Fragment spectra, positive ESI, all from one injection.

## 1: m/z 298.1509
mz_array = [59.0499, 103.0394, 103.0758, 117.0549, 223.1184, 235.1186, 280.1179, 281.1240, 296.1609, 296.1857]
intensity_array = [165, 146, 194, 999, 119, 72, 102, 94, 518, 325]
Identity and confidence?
Best ion formula, uncertain: C11H24NO8+. Retention time: 3.7 min.
Fragment ions: 59.0499 C3H7O+ | 103.0394 C4H7O3+ | 103.0758 C5H11O2+ | 117.0549 C5H9O3+ | 223.1184 C9H19O6+ | 235.1186 C10H19O6+ | 281.1240 C11H21O8+

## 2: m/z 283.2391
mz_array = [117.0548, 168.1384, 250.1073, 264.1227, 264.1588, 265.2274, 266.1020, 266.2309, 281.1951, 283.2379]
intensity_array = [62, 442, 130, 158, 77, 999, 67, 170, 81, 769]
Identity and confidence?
Best ion formula, uncertain: C16H31N2O2+. Retention time: 3.7 min.
Fragment ions: 168.1384 C10H18NO+ | 265.2274 C16H29N2O+ | 283.2379 precursor

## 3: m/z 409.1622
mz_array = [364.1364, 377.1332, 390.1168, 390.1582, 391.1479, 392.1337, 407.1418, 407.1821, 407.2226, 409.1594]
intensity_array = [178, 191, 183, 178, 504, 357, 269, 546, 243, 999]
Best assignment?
No confident formula. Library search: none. Retention time: 3.7 min.

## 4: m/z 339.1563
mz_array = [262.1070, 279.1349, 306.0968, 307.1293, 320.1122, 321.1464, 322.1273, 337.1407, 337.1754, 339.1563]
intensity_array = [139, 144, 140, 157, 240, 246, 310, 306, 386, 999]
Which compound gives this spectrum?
Ion C16H23N2O6+, likely [M+NH4]+ of C16H19NO6; structure open. Retention time: 3.7 min.
Fragment ions: 262.1070 C14H16NO4+ | 279.1349 C14H19N2O4+ | 307.1293 C15H19N2O5+ | 321.1464 C16H21N2O5+ | 339.1563 precursor

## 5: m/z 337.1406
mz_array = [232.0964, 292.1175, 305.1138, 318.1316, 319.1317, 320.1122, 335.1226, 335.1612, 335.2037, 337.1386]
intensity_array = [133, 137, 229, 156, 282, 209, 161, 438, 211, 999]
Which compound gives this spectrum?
Best ion formula, uncertain: C16H21N2O6+. Retention time: 3.7 min.
Fragment ions: 232.0964 C13H14NO3+ | 292.1175 C15H18NO5+ | 305.1138 C15H17N2O5+ | 319.1317 C16H19N2O5+ | 337.1386 precursor

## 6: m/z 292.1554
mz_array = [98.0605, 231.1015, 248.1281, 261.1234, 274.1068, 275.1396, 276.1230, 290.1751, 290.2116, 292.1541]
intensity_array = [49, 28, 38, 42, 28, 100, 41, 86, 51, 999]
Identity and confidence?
Fragments with one fitting formula: 98.0605 C5H8NO+. No confident formula. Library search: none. Retention time: 3.8 min.

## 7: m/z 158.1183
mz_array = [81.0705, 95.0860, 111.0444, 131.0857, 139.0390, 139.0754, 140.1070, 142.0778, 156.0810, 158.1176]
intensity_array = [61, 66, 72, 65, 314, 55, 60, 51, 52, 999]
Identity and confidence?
Ion formula C8H16NO2+; adduct and structure open. Retention time: 3.8 min.

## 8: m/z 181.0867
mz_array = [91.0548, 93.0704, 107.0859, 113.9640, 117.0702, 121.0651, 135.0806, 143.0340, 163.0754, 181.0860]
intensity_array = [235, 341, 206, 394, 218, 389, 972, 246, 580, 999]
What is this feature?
Mass differences fit H2O to 163.0754, CH2O2 to 135.0806, C2H4O2 to 121.0651, CH2O2 + H2O to 117.0702. Fragments with one fitting formula: 117.0702 C9H9+, 107.0859 C8H11+, 93.0704 C7H9+, 91.0548 C7H7+. Commonly read as 91.0548 (benzyl or tropylium), though other structures fit. No confident formula. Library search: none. Retention time: 3.8 min.

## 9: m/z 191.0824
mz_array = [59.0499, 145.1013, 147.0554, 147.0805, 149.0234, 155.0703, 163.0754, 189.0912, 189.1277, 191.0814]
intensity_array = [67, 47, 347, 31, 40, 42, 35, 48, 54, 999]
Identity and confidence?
Tentatively 3-(2-Hydroxyethyl)quinazolin-4(3H)-one, O=c1c2ccccc2ncn1CCO or a related isomer (C10H10N2O2, [M+H]+). Retention time: 3.8 min.
Possible structures for C10H10N2O2 [M+H]+ (probability): 3-(2-Hydroxyethyl)quinazolin-4(3H)-one, O=c1c2ccccc2ncn1CCO: 0.16 | not listed: 0.84
Fragment ions: 59.0499 C3H7O+ | 147.0554 C8H7N2O+ | 191.0814 precursor

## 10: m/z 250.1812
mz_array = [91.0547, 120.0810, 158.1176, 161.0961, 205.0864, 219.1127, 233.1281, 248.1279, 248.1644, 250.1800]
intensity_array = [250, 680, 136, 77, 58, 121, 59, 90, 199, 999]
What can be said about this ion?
Ion C15H24NO2+, likely [M+H]+ of C15H23NO2; structure open. Retention time: 3.8 min.
Fragment ions: 91.0547 C7H7+ | 120.0810 C8H10N+ | 158.1176 C8H16NO2+ | 161.0961 C11H13O+ | 250.1800 precursor

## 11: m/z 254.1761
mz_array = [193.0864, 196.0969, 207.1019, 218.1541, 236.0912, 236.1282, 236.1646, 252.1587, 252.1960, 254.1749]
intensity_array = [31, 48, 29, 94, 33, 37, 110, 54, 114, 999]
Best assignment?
Ion C14H24NO3+, likely [M+H]+ of C14H23NO3; structure open. Retention time: 3.8 min.

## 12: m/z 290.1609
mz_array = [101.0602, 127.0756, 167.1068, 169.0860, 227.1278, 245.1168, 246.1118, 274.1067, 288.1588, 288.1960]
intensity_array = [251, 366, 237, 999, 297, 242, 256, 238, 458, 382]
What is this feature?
Best ion formula, uncertain: C13H24NO6+. This spectrum alone may not be enough to confirm it. Retention time: 3.8 min.
Fragment ions: 101.0602 C5H9O2+ | 127.0756 C7H11O2+ | 167.1068 C10H15O2+ | 169.0860 C9H13O3+ | 227.1278 C12H19O4+

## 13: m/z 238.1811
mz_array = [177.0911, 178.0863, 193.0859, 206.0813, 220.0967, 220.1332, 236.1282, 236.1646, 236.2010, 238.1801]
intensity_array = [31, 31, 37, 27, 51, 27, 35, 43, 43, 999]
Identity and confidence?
Best ion formula, uncertain: C14H24NO2+. Retention time: 3.8 min.

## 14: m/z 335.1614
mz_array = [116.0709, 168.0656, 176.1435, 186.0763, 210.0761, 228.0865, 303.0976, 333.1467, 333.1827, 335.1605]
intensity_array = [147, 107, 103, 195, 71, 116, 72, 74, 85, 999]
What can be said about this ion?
Best ion formula, uncertain: C17H23N2O5+. Retention time: 3.8 min.
Fragment ions: 116.0709 C5H10NO2+ | 168.0656 C8H10NO3+ | 176.1435 C12H18N+ | 186.0763 C8H12NO4+ | 210.0761 C10H12NO4+ | 228.0865 C10H14NO5+ | 335.1605 precursor

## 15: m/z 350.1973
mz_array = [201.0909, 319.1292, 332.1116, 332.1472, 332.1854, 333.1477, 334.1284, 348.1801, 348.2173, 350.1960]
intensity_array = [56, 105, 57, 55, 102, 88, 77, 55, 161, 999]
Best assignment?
Ion formula C19H28NO5+; adduct and structure open. Retention time: 3.8 min.

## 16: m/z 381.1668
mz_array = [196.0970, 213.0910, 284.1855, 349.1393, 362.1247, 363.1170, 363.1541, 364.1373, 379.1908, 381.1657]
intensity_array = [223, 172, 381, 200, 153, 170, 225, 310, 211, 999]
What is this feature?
Best ion formula, uncertain: C18H25N2O7+. A better scan would help confirm this. Retention time: 3.8 min.

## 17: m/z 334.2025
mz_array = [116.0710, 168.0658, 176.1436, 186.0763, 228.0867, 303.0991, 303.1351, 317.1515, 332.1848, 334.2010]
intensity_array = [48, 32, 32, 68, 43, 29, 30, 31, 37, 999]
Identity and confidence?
Best ion formula, uncertain: C19H28NO4+. Retention time: 3.8 min.

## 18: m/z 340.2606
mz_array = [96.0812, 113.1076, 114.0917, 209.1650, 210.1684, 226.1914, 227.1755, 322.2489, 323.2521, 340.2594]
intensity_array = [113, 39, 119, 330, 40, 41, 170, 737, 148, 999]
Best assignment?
[M+H]+ of C18H33N3O3, probably O=C1CCCCCNC(=O)CCCCCNC(=O)CCCCCN1. Likely class: Lactams. Retention time: 3.8 min.
Possible structures for C18H33N3O3 [M+H]+ (probability): O=C1CCCCCNC(=O)CCCCCNC(=O)CCCCCN1: 0.75 | not listed: 0.25
Fragment ions: 96.0812 C6H10N+ | 113.1076 C6H13N2+ | 114.0917 C6H12NO+ | 209.1650 C12H21N2O+ | 226.1914 C12H24N3O+ | 227.1755 C12H23N2O2+ | 322.2489 C18H32N3O2+ | 340.2594 precursor

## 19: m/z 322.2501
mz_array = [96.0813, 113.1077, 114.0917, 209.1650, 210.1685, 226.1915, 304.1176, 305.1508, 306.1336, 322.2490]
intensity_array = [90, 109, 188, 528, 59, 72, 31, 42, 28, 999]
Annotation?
Best ion formula, uncertain: C18H32N3O2+. Retention time: 3.8 min.
Fragment ions: 96.0813 C6H10N+ | 113.1077 C6H13N2+ | 114.0917 C6H12NO+ | 209.1650 C12H21N2O+ | 226.1915 C12H24N3O+ | 322.2490 precursor

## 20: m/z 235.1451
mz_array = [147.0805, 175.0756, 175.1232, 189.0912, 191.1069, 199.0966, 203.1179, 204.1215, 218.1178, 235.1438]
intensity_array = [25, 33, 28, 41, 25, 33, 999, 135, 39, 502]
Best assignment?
Best ion formula, uncertain: C13H19N2O2+. Retention time: 3.9 min.
Fragment ions: 189.0912 C12H13O2+ | 203.1179 C12H15N2O+ | 235.1438 precursor

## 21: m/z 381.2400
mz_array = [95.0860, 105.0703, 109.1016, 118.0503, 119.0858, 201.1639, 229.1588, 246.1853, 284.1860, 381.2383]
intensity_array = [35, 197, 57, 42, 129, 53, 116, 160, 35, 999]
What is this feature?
Fragments with one fitting formula: 119.0858 C9H11+, 118.0503 C4H8NO3+, 109.1016 C8H13+, 105.0703 C8H9+, 95.0860 C7H11+. Candidate ion formulas, none certain: C20H33N2O5+ (score 0.47, explains 75%). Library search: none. Retention time: 3.9 min.

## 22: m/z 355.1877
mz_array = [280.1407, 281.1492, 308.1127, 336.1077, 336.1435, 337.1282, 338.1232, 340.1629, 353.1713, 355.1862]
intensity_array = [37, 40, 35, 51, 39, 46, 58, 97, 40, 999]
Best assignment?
Likely calcium adduct ion: CaC17H33NO2S+. Retention time: 3.9 min.

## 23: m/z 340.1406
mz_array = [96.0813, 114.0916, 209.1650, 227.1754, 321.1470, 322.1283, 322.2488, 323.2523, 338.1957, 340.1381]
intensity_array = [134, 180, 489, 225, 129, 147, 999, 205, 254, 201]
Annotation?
Best ion formula, uncertain: C16H22NO7+. A better scan would help confirm this. Retention time: 3.9 min.

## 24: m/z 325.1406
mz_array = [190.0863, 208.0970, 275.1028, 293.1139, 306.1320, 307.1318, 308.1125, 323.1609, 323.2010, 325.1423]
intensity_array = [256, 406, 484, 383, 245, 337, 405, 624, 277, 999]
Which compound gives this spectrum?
Best ion formula, uncertain: C15H21N2O6+. Retention time: 3.9 min.
Possible structures for C15H17NO6 [M+NH4]+ (probability): CCC1(O)C(=O)OCc2c1cc1n(c2=O)CCC12OCCO2: 0.13 | not listed: 0.87
Fragment ions: 190.0863 C11H12NO2+ | 208.0970 C11H14NO3+ | 275.1028 C14H15N2O4+ | 293.1139 C14H17N2O5+ | 308.1125 C15H18NO6+ | 325.1423 precursor

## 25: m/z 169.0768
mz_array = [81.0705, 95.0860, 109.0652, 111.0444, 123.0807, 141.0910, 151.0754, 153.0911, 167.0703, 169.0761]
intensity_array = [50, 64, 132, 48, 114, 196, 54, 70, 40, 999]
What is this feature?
Fragments with one fitting formula: 95.0860 C7H11+, 81.0705 C6H9+. No confident formula. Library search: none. Retention time: 3.9 min.

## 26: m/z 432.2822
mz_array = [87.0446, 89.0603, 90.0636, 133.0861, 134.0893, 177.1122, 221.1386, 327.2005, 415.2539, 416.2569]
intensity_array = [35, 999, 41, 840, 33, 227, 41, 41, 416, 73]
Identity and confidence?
[M+NH4]+ of C18H38O10, probably Nonaethylene glycol, OCCOCCOCCOCCOCCOCCOCCOCCOCCO. Likely class: Organooxygen compounds. Retention time: 4.0 min.
Possible structures for C18H38O10 [M+NH4]+ (probability): Nonaethylene glycol, OCCOCCOCCOCCOCCOCCOCCOCCOCCO: 0.87 | not listed: 0.13
Fragment ions: 89.0603 C4H9O2+ (piece *CCOCCO) | 133.0861 C6H13O3+ (piece *CCOCCOCCO) | 177.1122 C8H17O4+ (piece *CCOCCOCCOCCO) | 221.1386 C10H21O5+ (piece *CCOCCOCCOCCOCCO) | 415.2539 C18H39O10+

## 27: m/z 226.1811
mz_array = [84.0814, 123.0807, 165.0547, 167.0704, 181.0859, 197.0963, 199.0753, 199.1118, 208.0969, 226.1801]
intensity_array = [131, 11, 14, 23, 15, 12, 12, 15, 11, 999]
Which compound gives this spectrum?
Ion C13H24NO2+, likely [M+H]+ of C13H23NO2; structure open. Retention time: 4.0 min.
Fragment ions: 84.0814 C5H10N+ | 123.0807 C8H11O+ | 226.1801 precursor

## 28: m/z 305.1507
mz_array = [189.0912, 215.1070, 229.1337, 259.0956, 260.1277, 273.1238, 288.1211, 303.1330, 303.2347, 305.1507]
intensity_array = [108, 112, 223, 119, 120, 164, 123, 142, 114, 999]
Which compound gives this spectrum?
Best ion formula, uncertain: C16H21N2O4+. Retention time: 4.0 min.

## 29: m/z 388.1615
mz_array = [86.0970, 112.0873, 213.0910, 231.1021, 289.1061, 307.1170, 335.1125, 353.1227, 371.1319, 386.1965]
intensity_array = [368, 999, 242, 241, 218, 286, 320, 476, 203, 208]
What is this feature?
Mass differences fit H2O + NH3 to 353.1227. Fragments with one fitting formula: 112.0873 C5H10N3+, 86.0970 C5H12N+. Commonly read as 86.0970 (leucine or isoleucine immonium), though other structures fit. No confident formula. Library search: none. Retention time: 4.0 min.

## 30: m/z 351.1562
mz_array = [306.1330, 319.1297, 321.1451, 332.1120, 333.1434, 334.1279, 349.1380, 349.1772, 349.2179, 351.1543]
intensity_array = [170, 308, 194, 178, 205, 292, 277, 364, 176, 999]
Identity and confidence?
Best ion formula, uncertain: C17H23N2O6+. Retention time: 4.0 min.
Fragment ions: 306.1330 C16H20NO5+ | 319.1297 C16H19N2O5+ | 321.1451 C16H21N2O5+ | 334.1279 C17H20NO6+ | 351.1543 precursor

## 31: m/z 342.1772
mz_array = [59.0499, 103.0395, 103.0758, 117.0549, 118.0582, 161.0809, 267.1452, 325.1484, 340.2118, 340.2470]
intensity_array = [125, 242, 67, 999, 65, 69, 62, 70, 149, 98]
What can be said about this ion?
Candidate ion formulas, none certain: C13H28NO9+ (score 0.74, explains 52%). Top candidate: [M+NH4]+ of C13H24O9. If C13H28NO9+: main product ions: 267.1452 C11H23O7+, 161.0809 C7H13O4+, 117.0549 C5H9O3+, 103.0758 C5H11O2+, 103.0395 C4H7O3+, 59.0499 C3H7O+. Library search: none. Retention time: 4.1 min.

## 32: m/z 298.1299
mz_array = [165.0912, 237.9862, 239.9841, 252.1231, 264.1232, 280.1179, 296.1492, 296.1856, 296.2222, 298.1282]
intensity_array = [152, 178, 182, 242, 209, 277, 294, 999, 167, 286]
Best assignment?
Best ion formula, uncertain: C14H20NO6+. Retention time: 4.1 min.

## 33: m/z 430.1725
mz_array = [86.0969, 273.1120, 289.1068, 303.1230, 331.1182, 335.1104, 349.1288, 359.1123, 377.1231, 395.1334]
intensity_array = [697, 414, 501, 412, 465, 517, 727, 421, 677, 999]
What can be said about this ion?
Best ion formula, uncertain: C19H28NO10+. Retention time: 4.1 min.
Fragment ions: 86.0969 C5H12N+ | 273.1120 C16H17O4+ | 289.1068 C16H17O5+ | 303.1230 C17H19O5+ | 331.1182 C18H19O6+ | 349.1288 C18H21O7+ | 359.1123 C19H19O7+ | 377.1231 C19H21O8+ | 395.1334 C19H23O9+

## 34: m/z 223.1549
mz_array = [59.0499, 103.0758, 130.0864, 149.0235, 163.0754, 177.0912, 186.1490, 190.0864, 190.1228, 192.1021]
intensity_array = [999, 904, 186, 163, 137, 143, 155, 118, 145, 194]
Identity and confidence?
[M+H]+ of C10H22O5; probably Tetraglyme, COCCOCCOCCOCCOC or a near isomer. Likely class: Organooxygen compounds. Retention time: 4.1 min.
Possible structures for C10H22O5 [M+H]+ (probability): Tetraglyme, COCCOCCOCCOCCOC: 0.12 | not listed: 0.88
Fragment ions: 59.0499 C3H7O+ | 103.0758 C5H11O2+

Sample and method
Listed for the study as a whole: Synechococcus, environmental samples
Mass spectrometer: Q Exactive HF-X
Preparation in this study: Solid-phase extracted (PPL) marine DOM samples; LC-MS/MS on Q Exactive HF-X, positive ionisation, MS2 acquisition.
Method: positive mode, MS2, Q Exactive HF-X
Project: DOM Interlab-LCMS 2021 - lab 18
